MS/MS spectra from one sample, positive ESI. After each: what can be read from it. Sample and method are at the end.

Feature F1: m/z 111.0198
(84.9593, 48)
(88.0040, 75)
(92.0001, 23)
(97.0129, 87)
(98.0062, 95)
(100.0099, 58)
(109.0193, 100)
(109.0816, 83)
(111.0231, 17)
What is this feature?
Tentative composition C2H8O3P+. A better scan would help confirm this. Eluted at 592 s.

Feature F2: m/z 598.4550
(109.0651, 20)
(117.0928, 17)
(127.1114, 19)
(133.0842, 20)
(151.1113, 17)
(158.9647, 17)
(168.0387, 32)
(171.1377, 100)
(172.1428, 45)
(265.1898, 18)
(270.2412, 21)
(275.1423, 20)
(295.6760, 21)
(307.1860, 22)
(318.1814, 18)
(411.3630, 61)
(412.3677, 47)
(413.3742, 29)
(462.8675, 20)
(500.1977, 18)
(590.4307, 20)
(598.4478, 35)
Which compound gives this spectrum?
No confident match or formula. Eluted at 570 s.

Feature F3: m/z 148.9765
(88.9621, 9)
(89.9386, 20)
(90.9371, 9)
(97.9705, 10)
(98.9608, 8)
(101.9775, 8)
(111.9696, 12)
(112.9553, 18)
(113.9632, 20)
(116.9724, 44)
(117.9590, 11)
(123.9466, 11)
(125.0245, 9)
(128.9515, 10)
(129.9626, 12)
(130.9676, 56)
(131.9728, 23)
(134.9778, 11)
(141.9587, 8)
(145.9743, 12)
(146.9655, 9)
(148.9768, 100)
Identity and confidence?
Reads as inorganic or metal-containing ion. A better scan would help confirm this. Estimated probability 0.78. Eluted at 601 s.

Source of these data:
Source given for the study: Homo sapiens
Mass spectrometer: maXis
Preparation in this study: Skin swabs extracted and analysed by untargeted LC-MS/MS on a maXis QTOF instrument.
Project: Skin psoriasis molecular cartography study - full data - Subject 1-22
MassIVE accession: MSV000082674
